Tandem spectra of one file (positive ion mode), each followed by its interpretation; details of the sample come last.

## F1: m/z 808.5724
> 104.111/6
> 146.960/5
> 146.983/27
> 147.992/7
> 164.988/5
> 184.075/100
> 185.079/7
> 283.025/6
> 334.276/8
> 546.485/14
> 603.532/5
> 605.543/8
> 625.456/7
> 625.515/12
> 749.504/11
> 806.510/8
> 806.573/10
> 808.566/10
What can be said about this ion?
Mass differences fit C3H9N to 749.504. Likely formula C42H82NO11P ([M+H]+, ion C42H83NO11P+). Likely class: Glycerophospholipids. Confidence 0.76. RT = 361 s.
Candidates, with the chance of each: CCCCCCCCCCCCCCCC(=O)OCC(COP(=O)([O-])OCC[N+](C)(C)C)OC(=O)CCCCCCCC1OOC(CCCCCCCC)O1 as [M+H]+: 0.44; CCCCCCCCCCCCCCCC(=O)OCC(COP(=O)(O)OCC[N+](C)(C)C)OC(=O)CCCCCCCC1OOOC1CCCCCCCC as [M]+: 0.11; something else: 0.45

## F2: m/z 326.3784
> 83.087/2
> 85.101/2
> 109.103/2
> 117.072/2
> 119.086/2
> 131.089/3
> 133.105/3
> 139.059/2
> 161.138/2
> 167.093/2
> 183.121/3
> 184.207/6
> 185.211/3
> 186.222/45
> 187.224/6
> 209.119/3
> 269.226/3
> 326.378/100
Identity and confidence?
Tentatively Didecyl-dimethylammonium, CCCCCCCCCC[N+](C)(C)CCCCCCCCCC or a related isomer (C22H48N, [M]+). Likely class: Organonitrogen compounds. Confidence 0.58. RT = 333 s.
Candidates for C22H48N [M]+, with the chance of each: Didecyl-dimethylammonium, CCCCCCCCCC[N+](C)(C)CCCCCCCCCC: 0.58; something else: 0.42

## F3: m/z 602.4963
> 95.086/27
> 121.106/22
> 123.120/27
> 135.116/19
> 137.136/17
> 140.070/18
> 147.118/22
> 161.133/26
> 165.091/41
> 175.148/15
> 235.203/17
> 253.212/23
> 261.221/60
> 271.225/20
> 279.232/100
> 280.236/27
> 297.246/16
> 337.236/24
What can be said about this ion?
Ion formula probably C34H68NO7+. This ion alone may not settle the call. Confidence 0.74. RT = 278 s

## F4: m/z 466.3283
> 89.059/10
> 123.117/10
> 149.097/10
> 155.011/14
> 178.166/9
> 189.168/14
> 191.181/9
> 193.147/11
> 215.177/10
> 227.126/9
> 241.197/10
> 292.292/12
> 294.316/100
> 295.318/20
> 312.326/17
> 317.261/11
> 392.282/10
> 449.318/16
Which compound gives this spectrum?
Ion formula probably C23H49NO6P+. Likely class: Glycerophospholipids. Confidence 0.80. RT = 271 s

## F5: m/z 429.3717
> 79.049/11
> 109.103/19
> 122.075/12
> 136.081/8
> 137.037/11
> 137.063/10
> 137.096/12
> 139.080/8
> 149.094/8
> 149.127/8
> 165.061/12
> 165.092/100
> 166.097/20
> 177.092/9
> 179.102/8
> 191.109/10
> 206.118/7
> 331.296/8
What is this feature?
Likely formula C29H48O2 ([M+H]+, ion C29H49O2+). Likely class: Prenol lipids. Confidence 0.76. RT = 399 s.
Candidates for C29H48O2 [M+H]+, with the chance of each: Cc1c(C)c2c(c(C)c1O)CCC(C)(C=CCC(C)CCCC(C)CCCC(C)C)O2: 0.19; Cc1c(C)c2c(c(C)c1O)CCC(C)(CCCC(C)CCCC(C)CCC1CC1C)O2: 0.05; C=C(C)C(CCC(C)CCCC(C)C)CCC1(C)CCc2c(C)c(O)c(C)c(C)c2O1: 0.04; CCCCCCCCCCCCCC=CCC1(C)CCc2c(C)c(O)c(C)c(C)c2O1: 0.03; something else: 0.69

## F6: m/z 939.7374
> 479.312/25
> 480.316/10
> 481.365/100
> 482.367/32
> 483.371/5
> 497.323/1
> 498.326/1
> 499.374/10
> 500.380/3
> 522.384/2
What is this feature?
Ion formula probably C60H100NaO6+. Confidence 0.60. RT = 274 s

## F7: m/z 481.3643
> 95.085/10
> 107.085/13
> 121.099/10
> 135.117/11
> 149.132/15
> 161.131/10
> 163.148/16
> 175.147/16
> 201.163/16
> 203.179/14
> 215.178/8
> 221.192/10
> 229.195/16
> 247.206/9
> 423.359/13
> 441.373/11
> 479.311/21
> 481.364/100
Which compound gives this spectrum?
Likely formula C30H50O3 ([M+Na]+, ion C30H50NaO3+). Confidence 0.89. RT = 272 s.
Candidates for C30H50O3 [M+Na]+, with the chance of each: soyasapogenol B, CC1(C)CC(O)C2(C)CCC3(C)C(=CCC4C5(C)CCC(O)C(C)(CO)C5CCC43C)C2C1: 0.08; ocotillone, CC(C)(O)C1CCC(C)(C2CCC3(C)C2CCC2C4(C)CCC(=O)C(C)(C)C4CCC23C)O1: 0.04; something else: 0.88

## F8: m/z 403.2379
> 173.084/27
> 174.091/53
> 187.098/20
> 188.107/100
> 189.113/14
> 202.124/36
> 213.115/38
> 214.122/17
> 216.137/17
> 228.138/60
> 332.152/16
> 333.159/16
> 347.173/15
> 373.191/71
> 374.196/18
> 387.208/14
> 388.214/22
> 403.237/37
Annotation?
Mass differences fit C4H8 to 347.173. Candidate ion formulas, none certain: C26H31N2O2+ 0.57. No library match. RT = 297 s

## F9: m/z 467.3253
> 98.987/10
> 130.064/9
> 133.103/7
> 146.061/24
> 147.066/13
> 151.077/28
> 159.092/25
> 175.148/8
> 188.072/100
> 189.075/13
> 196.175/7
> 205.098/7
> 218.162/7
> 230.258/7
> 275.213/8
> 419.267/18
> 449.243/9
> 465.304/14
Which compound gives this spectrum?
Likely the lipid FA 18:2 amide of tryptophan (C29H42N2O3, [M+H]+). Confidence 0.76. RT = 318 s

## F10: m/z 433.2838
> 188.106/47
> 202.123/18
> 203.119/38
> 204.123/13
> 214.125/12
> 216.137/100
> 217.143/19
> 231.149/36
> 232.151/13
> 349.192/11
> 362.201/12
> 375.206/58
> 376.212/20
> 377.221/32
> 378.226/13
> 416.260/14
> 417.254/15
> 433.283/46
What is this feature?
Mass differences fit NH3 to 416.260, C4H8 to 377.221. Likely CCOc1ccc2c(c1)C(C)=CC(C)(C)N2c1cc(OCC)cc2c1NC(C)(C)C=C2C (C28H36N2O2, [M+H]+). Likely class: Quinolines and derivatives. Confidence 0.71. RT = 385 s.
Candidates for C28H36N2O2 [M+H]+, with the chance of each: CCOc1ccc2c(c1)C(C)=CC(C)(C)N2c1cc(OCC)cc2c1NC(C)(C)C=C2C: 0.71; something else: 0.29

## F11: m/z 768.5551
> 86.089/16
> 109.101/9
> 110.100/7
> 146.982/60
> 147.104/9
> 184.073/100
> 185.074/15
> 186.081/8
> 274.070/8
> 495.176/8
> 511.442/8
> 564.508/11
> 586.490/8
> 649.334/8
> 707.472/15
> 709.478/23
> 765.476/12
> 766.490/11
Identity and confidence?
Mass differences fit C3H9N to 709.478. Ion formula probably C43H79NO8P+. RT = 376 s

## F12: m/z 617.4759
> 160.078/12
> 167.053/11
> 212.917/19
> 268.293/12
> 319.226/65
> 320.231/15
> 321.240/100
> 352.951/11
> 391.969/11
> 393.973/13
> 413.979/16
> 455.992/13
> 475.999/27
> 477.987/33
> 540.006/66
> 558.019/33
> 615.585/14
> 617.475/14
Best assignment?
Ion formula probably C36H66NaO6+. A better scan would help confirm this. Some main peaks are unassigned, so the spectrum may be mixed. RT = 379 s

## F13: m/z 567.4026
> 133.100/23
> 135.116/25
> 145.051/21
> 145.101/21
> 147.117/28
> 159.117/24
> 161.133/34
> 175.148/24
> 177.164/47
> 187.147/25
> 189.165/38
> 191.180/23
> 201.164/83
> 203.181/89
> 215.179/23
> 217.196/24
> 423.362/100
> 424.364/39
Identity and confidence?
Ion formula probably C36H55O5+. Likely class: Prenol lipids. Confidence 0.84. RT = 310 s

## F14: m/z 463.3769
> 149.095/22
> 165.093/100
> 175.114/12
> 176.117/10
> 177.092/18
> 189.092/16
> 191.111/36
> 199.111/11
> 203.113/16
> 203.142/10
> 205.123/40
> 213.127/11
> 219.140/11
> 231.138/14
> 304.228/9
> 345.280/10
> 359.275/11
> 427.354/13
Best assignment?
Mass differences fit 2 H2O to 427.354. Ion formula probably C29H51O4+. Confidence 0.54. RT = 354 s

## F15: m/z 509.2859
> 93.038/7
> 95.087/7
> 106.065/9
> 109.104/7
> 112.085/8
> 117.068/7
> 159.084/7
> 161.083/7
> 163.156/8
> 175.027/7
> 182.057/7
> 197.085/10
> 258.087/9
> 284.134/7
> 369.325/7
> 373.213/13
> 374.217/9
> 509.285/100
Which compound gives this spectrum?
Ion formula probably C29H42NaO6+. A better scan would help confirm this. RT = 324 s

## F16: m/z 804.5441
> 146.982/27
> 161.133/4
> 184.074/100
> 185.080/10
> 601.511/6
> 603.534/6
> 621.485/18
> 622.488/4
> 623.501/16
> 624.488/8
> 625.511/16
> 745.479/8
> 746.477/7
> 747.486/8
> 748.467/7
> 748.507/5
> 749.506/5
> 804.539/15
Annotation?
Tentatively the lipid PC 38:7 (C46H78NO8P, [M+H]+). A better scan would help confirm this. Confidence 0.70. RT = 375 s

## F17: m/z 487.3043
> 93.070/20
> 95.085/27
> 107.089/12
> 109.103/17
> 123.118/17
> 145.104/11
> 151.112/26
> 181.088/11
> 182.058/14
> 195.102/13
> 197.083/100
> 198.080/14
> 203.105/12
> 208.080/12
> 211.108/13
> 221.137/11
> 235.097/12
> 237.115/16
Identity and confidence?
Composition C29H43O6+; not identified further. A better scan would help confirm this. Confidence 0.93. RT = 327 s

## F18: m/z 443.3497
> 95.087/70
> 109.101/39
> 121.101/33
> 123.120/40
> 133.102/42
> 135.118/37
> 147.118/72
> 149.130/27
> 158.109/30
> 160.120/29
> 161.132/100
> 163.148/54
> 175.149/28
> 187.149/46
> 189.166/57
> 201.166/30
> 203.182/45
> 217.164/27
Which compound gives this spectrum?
Composition C29H47O3+; not identified further. A better scan would help confirm this. Confidence 0.95. RT = 299 s

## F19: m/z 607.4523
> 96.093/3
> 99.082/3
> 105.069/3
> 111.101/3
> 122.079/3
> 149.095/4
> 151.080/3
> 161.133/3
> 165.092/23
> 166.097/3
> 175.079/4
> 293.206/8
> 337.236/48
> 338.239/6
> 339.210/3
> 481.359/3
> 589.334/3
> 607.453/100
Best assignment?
Ion formula probably C34H64NaO7+. RT = 278 s

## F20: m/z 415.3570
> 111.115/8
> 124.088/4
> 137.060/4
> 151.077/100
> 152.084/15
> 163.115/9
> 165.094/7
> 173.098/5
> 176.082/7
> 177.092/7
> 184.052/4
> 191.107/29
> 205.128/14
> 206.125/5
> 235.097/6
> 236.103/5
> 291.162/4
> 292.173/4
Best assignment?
Ion formula probably C28H47O2+. Likely class: Prenol lipids. Confidence 0.87. RT = 381 s.
Candidates for C28H46O2 [M+H]+, with the chance of each: CC(C)=CCCC(C)CCCC(C)CCCC1(C)CCc2cc(O)c(C)c(C)c2O1: 0.28; CC(C)=CCCC(C)CCCC(C)CCCC1(C)CCc2c(C)c(O)cc(C)c2O1: 0.13; something else: 0.59

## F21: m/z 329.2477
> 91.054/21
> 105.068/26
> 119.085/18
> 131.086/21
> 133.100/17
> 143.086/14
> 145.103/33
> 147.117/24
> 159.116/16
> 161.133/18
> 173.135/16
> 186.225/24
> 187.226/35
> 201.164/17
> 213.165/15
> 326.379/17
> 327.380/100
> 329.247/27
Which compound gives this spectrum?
Composition C22H33O2+; not identified further. Confidence 0.96. RT = 328 s

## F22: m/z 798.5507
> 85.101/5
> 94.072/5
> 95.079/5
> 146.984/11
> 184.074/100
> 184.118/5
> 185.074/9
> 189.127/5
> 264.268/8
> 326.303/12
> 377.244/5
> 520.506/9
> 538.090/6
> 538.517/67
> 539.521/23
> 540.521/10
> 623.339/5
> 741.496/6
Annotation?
Ion formula probably C40H81NO12P+. A better scan would help confirm this. Confidence 0.58. RT = 385 s

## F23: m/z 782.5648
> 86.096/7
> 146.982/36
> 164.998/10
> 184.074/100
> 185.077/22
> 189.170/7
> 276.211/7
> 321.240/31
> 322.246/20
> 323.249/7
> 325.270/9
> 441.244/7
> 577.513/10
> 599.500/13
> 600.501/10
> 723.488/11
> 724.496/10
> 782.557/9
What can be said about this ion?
Mass differences fit C3H9N to 723.488. Likely formula C44H80NO8P ([M+H]+, ion C44H81NO8P+). Likely class: Glycerophospholipids. Confidence 0.73. RT = 282 s

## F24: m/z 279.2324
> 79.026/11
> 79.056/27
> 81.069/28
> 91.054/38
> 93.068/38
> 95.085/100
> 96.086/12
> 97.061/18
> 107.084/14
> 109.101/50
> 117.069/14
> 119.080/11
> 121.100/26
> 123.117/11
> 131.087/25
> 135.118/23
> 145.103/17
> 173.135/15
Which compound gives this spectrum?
Tentatively the lipid FA 18:3 (C18H30O2, [M+H]+). Confidence 0.70. RT = 307 s

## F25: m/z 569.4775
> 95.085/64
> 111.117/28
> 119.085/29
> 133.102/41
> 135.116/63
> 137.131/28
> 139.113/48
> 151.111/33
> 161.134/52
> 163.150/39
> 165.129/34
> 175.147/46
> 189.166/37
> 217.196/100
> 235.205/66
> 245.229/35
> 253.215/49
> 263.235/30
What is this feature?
By mass alone: 163.150 C12H19+, 111.117 C8H15+. Formula: undetermined. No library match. RT = 355 s

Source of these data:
Organism: Mus musculus
Acquired on: impact
Sample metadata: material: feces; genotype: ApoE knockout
Project: ApoE-Knockout Mice Hypoxia Antibiotics
